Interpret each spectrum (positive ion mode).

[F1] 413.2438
s [above 30% of base peak]: 182.1177 [C10H16NO2+], 307.2012 [C17H27N2O3+ (C7H6O lost)]
m [10-30%]: 107.0494 [C7H7O+], 122.0964 [C8H12N+], 164.1075 [C10H14NO+], 247.1807 [C15H23N2O+ (C9H10O3 lost)], 413.2457 [C24H33N2O4+ precursor]
w [below 10%]: 126.0916 [C7H12NO+], 183.1206, 210.1125 [C11H16NO3+], 288.1598 [C17H22NO3+ (C7H11NO lost)], 289.1907 [C17H25N2O2+ (C7H8O2 lost)], 308.2037
Best ion formula, uncertain: C24H33N2O4+. Estimated probability 0.79. Retention 3.2 min.

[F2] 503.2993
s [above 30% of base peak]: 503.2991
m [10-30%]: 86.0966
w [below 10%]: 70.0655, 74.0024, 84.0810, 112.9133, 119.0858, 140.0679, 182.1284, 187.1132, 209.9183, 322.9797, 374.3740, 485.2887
Losses from the precursor: H2O to 485.2887. By mass alone: 119.0858 C9H11+, 86.0966 C5H12N+, 84.0810 C5H10N+, 70.0655 C4H8N+. Commonly read as 86.0966 (leucine or isoleucine immonium), 84.0810 (lysine or pipecolate immonium), 70.0655 (proline immonium), though other structures fit. No confident formula. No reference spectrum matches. Retention 3.2 min.

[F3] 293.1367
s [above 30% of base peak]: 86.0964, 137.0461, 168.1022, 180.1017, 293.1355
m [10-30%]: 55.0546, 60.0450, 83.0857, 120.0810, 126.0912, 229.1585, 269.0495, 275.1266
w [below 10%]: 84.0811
Losses from the precursor: H2O to 275.1266. By mass alone: 120.0810 C8H10N+, 86.0964 C5H12N+, 84.0811 C5H10N+, 83.0857 C6H11+, 60.0450 C2H6NO+, 55.0546 C4H7+. Commonly read as 120.0810 (phenylalanine immonium), 86.0964 (leucine or isoleucine immonium), 84.0811 (lysine or pipecolate immonium), though other structures fit. No confident formula. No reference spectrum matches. Retention 3.2 min.

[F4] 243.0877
s [above 30% of base peak]: 243.0877 [C12H11N4O2+ precursor]
m [10-30%]: 172.0870 [C10H10N3+ (C2HNO2 lost)], 216.0770 [C11H10N3O2+ (HCN lost)]
w [below 10%]: 56.9653, 83.0855, 91.0544 [C7H7+ (C5H4N4O2 lost)], 122.9127, 137.1276, 149.8254, 162.0073, 171.0480, 194.1172, 198.0674, 200.0816 [C11H10N3O+ (HNCO lost)]
Tentatively lumichrome, Cc1cc2nc3[nH]c(=O)[nH]c(=O)c3nc2cc1C (C12H10N4O2, [M+H]+). Likely class: Pteridines and derivatives. This scan alone may not settle the call. Estimated probability 0.53. Retention 3.2 min.
Candidates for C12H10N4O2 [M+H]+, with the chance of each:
- lumichrome, Cc1cc2nc3[nH]c(=O)[nH]c(=O)c3nc2cc1C: 53%
- 9,10-dimethylbenzo[g]pteridine-2,4-dione, Cc1cccc2nc3c(=O)[nH]c(=O)nc-3n(C)c12: 9%
- Cc1cc(C)c2nc3c(=O)[nH][nH]c(=O)c3nc2c1: 4%
- other: 34%

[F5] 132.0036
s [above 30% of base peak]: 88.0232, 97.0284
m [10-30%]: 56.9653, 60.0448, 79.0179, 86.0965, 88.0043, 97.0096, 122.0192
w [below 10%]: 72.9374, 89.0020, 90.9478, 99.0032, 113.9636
No confident formula. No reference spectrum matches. Retention 3.3 min.

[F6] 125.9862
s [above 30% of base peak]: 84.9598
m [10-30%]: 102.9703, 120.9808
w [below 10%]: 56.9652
Reads as calcium adduct ion (CaC3H4NO2+). Estimated probability 0.65. Retention 3.3 min.

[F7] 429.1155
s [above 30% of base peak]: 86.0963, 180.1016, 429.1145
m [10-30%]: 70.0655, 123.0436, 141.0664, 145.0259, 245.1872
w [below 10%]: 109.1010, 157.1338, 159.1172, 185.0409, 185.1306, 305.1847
By mass alone: 159.1172 C12H15+, 157.1338 C8H17N2O+, 109.1010 C8H13+, 86.0963 C5H12N+, 70.0655 C4H8N+. Commonly read as 86.0963 (leucine or isoleucine immonium), 70.0655 (proline immonium), though other structures fit. Formula candidates: C18H17N6O7+ (79% of fragment height). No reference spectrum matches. Retention 3.3 min.

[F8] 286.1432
s [above 30% of base peak]: 121.0648 [C8H9O+ from *CCc1ccc(O)cc1], 138.0913 [C8H12NO+ from *NCCc1ccc(O)cc1]
m [10-30%]: 107.0491 [C7H7O+ hydroxybenzyl], 241.1952, 286.1431 [C17H20NO3+ precursor]
w [below 10%]: 95.0857
[M+H]+ of C17H19NO3, probably 3-(4-hydroxyphenyl)-N-[2-(4-hydroxyphenyl)ethyl]propanamide, O=C(CCc1ccc(O)cc1)NCCc1ccc(O)cc1. Estimated probability 0.71. Retention 3.3 min.
Candidates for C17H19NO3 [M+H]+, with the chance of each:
- 3-(4-hydroxyphenyl)-N-[2-(4-hydroxyphenyl)ethyl]propanamide, O=C(CCc1ccc(O)cc1)NCCc1ccc(O)cc1: 71%
- other: 29%

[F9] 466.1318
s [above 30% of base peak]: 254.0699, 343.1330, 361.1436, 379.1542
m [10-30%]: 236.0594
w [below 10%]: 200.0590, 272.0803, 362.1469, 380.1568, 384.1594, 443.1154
Formula candidates: C17H28N3O8S2+ (92% of fragment height). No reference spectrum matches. Retention 3.3 min.

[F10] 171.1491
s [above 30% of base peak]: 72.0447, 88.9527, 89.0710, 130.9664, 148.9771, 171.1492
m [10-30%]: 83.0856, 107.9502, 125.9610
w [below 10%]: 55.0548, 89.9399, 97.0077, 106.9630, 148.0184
Best ion formula, uncertain: C9H19N2O+. Some main peaks are unassigned, so the spectrum may be mixed. Retention 3.3 min.

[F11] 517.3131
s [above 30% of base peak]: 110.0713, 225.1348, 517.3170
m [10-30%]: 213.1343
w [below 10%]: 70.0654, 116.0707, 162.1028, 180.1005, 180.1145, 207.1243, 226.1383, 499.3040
Best ion formula, uncertain: C28H46NaO7+. Another ion of the same compound would help confirm this. Retention 3.3 min.

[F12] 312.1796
s [above 30% of base peak]: 249.0909, 259.1324 [C16H19O3+ (2 H2O + NH3 lost)], 277.1427 [C16H21O4+ (H2O + NH3 lost)]
m [10-30%]: 199.1111 [C14H15O+ (C2H11NO4 lost)], 213.1268 [C15H17O+ (CH9NO4 lost)]
w [below 10%]: 83.0857 [C6H11+], 95.0855 [C7H11+], 126.0911, 145.0652 [C10H9O+ (C6H17NO4 lost)], 159.0796 [C11H11O+ (C5H15NO4 lost)], 163.0750 [C10H11O2+ (C6H15NO3 lost)], 219.0804, 241.1225 [C16H17O2+ (H9NO3 lost)], 247.1326 [C15H19O3+ (CH7NO2 lost)]
Best ion formula, uncertain: C16H26NO5+. Estimated probability 0.54. Retention 3.3 min.

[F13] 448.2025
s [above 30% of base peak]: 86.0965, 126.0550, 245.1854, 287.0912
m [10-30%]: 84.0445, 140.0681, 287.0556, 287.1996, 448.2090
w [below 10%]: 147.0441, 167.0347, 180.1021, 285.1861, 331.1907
By mass alone: 126.0550 C6H8NO2+, 86.0965 C5H12N+, 84.0445 C4H6NO+. Commonly read as 86.0965 (leucine or isoleucine immonium), 84.0445 (glutamate or glutamine fragment), though other structures fit. No confident formula. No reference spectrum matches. Retention 3.3 min.

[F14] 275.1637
s [above 30% of base peak]: 275.1637 [C17H23O3+ precursor]
m [10-30%]: 147.0802 [C10H11O+ (C7H12O2 lost)], 229.1583 [C16H21O+ (CH2O2 lost)]
w [below 10%]: 95.0852 [C7H11+ (C10H12O3 lost)], 97.0646 [C6H9O+ (C11H14O2 lost)], 107.0491 [C7H7O+ (C10H16O2 lost)], 107.0855 [C8H11+ (C9H12O3 lost)], 133.0644 [C9H9O+ (C8H14O2 lost)], 133.1010 [C10H13+ (C7H10O3 lost)], 169.1012 [C13H13+ (C4H10O3 lost)], 210.9507, 211.1488 [C16H19+ (CH2O2 + H2O lost)], 213.0905 [C14H13O2+ (C3H10O lost)], 224.1187 [C16H16O+•]
Tentatively Podocarpic acid, CC1(C(=O)O)CCCC2(C)c3cc(O)ccc3CCC12 or a related isomer (C17H22O3, [M+H]+). Likely class: Prenol lipids. Estimated probability 0.50. Retention 3.3 min.
Candidates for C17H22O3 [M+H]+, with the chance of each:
- Podocarpic acid, CC1(C(=O)O)CCCC2(C)c3cc(O)ccc3CCC12: 35%
- 13-Hydroxy-8,11,13-podocarpatrien-18-oic acid, CC1(C(=O)O)CCCC2(C)c3ccc(O)cc3CCC12: 12%
- CC12CCCC3(OC1=O)C2CC=C1CC(=O)CCC13C: 7%
- CC12CCC(=O)C=C1CCC1C2=CCCC1(C)C(=O)O: 4%
- other: 42%

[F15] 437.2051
s [above 30% of base peak]: 437.2034 [C23H30N2NaO5+ precursor]
m [10-30%]: 180.1017 [C10H14NO2+]
w [below 10%]: 70.0654 [C4H8N+], 83.0855 [C6H11+], 84.0811 [C5H10N+], 86.0970 [C5H12N+], 93.0694 [C7H9+], 95.0856 [C7H11+], 106.9602, 149.0233 [C8H5O3+], 330.1877
C23H30N2NaO5+; most likely C23H30N2O5 as [M+Na]+. No structure assigned. Another ion of the same compound would help confirm this. Estimated probability 0.88. Retention 3.4 min.

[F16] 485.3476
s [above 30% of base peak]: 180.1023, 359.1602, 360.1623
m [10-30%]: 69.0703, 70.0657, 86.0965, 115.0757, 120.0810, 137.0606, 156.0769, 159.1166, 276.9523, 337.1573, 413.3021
By mass alone: 159.1166 C12H15+, 156.0769 C6H10N3O2+, 120.0810 C8H10N+, 115.0757 C6H11O2+, 86.0965 C5H12N+, 70.0657 C4H8N+, 69.0703 C5H9+. Commonly read as 120.0810 (phenylalanine immonium), 86.0965 (leucine or isoleucine immonium), 70.0657 (proline immonium), though other structures fit. No confident formula. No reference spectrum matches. Retention 3.4 min.

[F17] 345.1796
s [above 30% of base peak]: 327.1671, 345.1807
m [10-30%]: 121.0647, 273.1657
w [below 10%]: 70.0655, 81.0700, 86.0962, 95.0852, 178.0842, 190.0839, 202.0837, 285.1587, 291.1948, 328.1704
By mass alone: 121.0647 C8H9O+, 95.0852 C7H11+, 86.0962 C5H12N+, 81.0700 C6H9+, 70.0655 C4H8N+. No confident formula. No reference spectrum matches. Retention 3.4 min.

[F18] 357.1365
s [above 30% of base peak]: 211.1485 [C16H19+ (CH6O6S lost)], 229.1589 [C16H21O+ (CH4O5S lost)], 357.1354 [C17H25O6S+ precursor]
m [10-30%]: 121.1014 [C9H13+], 126.0913, 133.1014 [C10H13+], 137.0592 [C8H9O2+], 137.0958 [C9H13O+], 167.1065 [C10H15O2+ (C7H10O4S lost)], 171.1167 [C13H15+ (C4H10O6S lost)], 173.0960 [C12H13O+ (C5H12O5S lost)], 257.1538 [C17H21O2+ (H4O4S lost)], 275.1641 [C17H23O3+ (H2O3S lost)]
w [below 10%]: 83.0857 [C6H11+]
C17H25O6S+; most likely C17H24O6S as [M+H]+. No structure assigned. Estimated probability 0.71. Retention 3.4 min.

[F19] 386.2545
s [above 30% of base peak]: 72.0810, 180.1015 [C10H14NO2+], 220.1335, 221.1369, 237.1602, 251.1805 [C19H23+ (CH13NO6 lost)], 261.1344 [C12H21O6+ (C8H15N lost)], 287.1996 [C19H27O2+ (CH9NO4 lost)], 297.1852 [C20H25O2+ (H11NO4 lost)]
m [10-30%]: 107.0493 [C7H7O+], 149.0599 [C9H9O2+], 238.1629, 269.1894 [C19H25O+ (CH11NO5 lost)], 315.1953 [C20H27O3+ (H9NO3 lost)]
Best ion formula, uncertain: C20H36NO6+. Another ion of the same compound would help confirm this. Estimated probability 0.60. Retention 3.4 min.

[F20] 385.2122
s [above 30% of base peak]: 72.0810 [C4H10N+], 164.0706 [C9H10NO2+], 182.0813 [C9H12NO3+], 220.1334 [C13H18NO2+ (C9H11NO2 lost)], 237.1599 [C13H21N2O2+ (C9H8O2 lost)], 385.2164 [C22H29N2O4+ precursor]
m [10-30%]: 83.0855 [C6H11+], 107.0492 [C7H7O+], 126.0913 [C7H12NO+], 149.0600 [C9H9O2+], 183.0847, 261.1342
w [below 10%]: 55.0548 [C4H7+], 165.0746
Best ion formula, uncertain: C22H29N2O4+. Estimated probability 0.65. Retention 3.4 min.

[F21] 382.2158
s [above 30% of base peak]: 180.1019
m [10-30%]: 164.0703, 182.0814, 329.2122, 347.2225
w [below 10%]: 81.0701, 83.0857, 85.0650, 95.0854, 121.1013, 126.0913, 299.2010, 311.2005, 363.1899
By mass alone: 126.0913 C7H12NO+, 121.1013 C9H13+, 95.0854 C7H11+, 85.0650 C5H9O+. Formula candidates: C20H33NO4P+ (88% of fragment height). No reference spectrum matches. Retention 3.4 min.

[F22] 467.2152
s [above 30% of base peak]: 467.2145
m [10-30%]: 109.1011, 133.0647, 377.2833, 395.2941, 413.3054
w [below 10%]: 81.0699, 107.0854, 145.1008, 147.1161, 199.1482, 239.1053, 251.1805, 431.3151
By mass alone: 145.1008 C11H13+, 109.1011 C8H13+, 107.0854 C8H11+, 81.0699 C6H9+. No confident formula. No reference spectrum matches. Retention 3.4 min.

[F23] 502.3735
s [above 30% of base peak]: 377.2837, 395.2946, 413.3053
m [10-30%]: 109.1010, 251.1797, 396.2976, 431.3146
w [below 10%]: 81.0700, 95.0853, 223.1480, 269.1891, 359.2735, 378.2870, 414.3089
C27H52NO7+; most likely C27H48O7 as [M+NH4]+. No structure assigned. Some main peaks are unassigned, so the spectrum may be mixed. Retention 3.4 min.

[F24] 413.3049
s [above 30% of base peak]: 109.1013 [C8H13+], 145.1009 [C11H13+], 257.1277, 377.2846 [C27H37O+ (2 H2O lost)], 395.2957 [C27H39O2+ (H2O lost)], 413.3062 [C27H41O3+ precursor]
m [10-30%]: 81.0700 [C6H9+], 95.0854 [C7H11+], 107.0854 [C8H11+], 157.1017 [C12H13+], 251.1792 [C19H23+ (C8H18O3 lost)], 269.1891 [C19H25O+ (C8H16O2 lost)], 288.1227, 367.1580
C27H41O3+; most likely C27H44O5 as [M+H-2H2O]+. No structure assigned. Estimated probability 0.72. Retention 3.4 min.

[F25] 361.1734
s [above 30% of base peak]: 204.0633, 361.1733 [C14H25N4O7+ precursor]
w [below 10%]: 83.0857 [C6H11+], 126.0912 [C7H12NO+], 148.0734, 205.0661
Best ion formula, uncertain: C14H25N4O7+. The call may need more than this one scan. Estimated probability 0.60. Retention 3.4 min.

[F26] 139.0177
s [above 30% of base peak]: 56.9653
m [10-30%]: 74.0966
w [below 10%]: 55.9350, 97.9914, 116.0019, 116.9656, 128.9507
Reads as inorganic or metal-containing ion. Estimated probability 0.80. Retention 3.4 min.

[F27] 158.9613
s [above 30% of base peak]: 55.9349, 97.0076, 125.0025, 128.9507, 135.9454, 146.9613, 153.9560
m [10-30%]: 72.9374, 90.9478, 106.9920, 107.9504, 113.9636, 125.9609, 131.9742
Reads as inorganic or metal-containing ion. Estimated probability 0.80. Retention 3.5 min.

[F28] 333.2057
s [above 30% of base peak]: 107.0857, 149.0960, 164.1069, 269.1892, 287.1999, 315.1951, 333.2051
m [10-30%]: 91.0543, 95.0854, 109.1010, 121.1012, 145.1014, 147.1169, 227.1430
Losses from the precursor: H2O to 315.1951, CH2O2 to 287.1999, CH2O2 + H2O to 269.1892. By mass alone: 149.0960 C10H13O+, 147.1169 C11H15+, 145.1014 C11H13+, 121.1012 C9H13+, 109.1010 C8H13+, 107.0857 C8H11+, 95.0854 C7H11+, 91.0543 C7H7+. Commonly read as 91.0543 (benzyl or tropylium), though other structures fit. No confident formula. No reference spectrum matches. Retention 3.5 min.

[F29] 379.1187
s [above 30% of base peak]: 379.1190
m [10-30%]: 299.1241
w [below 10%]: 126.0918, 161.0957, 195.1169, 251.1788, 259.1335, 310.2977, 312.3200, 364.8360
Composition C17H24NaO6S+; not identified further. Another ion of the same compound would help confirm this. Retention 3.5 min.

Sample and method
Organism or sample type: Rattus norvegicus
MS platform: maXis
Run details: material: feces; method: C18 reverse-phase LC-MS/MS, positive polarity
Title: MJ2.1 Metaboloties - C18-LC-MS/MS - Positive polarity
Keywords: MJ2.1 metabolites
